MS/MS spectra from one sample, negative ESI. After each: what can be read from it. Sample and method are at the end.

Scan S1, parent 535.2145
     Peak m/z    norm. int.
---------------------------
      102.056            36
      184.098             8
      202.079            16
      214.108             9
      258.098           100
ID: Ion formula probably C22H35N2O13-. Another ion of the same compound would help confirm this.
Fragment ions: 258.098: C11H16NO6- | 214.108: C10H16NO4- | 184.098: C9H14NO3- | 102.056: C4H8NO2-

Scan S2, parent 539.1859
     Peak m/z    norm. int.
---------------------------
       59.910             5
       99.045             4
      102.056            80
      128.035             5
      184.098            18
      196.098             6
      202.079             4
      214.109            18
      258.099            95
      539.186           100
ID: Ion formula probably C22H32N2NaO12-. Another ion of the same compound would help confirm this.
Fragment ions: 539.186: precursor | 258.099: C11H16NO6- | 214.109: C10H16NO4- | 196.098: C10H14NO3- | 184.098: C9H14NO3- | 128.035: C5H6NO3- | 102.056: C4H8NO2- | 99.045: C5H7O2-

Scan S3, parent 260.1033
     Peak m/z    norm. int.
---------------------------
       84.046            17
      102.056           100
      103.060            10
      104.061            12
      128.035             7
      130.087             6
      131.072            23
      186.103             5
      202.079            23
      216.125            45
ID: Ion formula probably C13H14N3O3-.
Fragment ions: 186.103: C11H12N3- | 128.035: C5H6NO3- | 102.056: C4H8NO2- | 84.046: C4H6NO-

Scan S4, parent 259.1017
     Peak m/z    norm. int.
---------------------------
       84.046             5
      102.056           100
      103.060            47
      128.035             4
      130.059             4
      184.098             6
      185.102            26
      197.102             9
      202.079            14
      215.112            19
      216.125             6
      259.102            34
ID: The ion is C11H16NO6-. What was isolated is the M+1 isotope of that ion.

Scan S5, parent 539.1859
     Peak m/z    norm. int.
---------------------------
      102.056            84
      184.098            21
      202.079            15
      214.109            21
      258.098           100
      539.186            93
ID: Ion formula probably C22H32N2NaO12-. Another ion of the same compound would help confirm this.
Fragment ions: 539.186: precursor | 258.098: C11H16NO6- | 214.109: C10H16NO4- | 184.098: C9H14NO3- | 102.056: C4H8NO2-

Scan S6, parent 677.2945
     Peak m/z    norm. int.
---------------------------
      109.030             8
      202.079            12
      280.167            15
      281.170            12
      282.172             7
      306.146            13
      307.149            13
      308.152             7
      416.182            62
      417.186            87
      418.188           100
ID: By mass alone: 109.030 C6H5O2-.

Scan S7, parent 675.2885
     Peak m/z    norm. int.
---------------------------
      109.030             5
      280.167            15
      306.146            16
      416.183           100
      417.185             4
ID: Tentative formulas, best first: C32H43N4O12- (score 0.20, explains 100%).

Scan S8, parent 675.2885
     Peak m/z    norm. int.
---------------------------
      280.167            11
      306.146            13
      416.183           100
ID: Tentative formulas, best first: C32H43N4O12- (score 0.08, explains 95%).
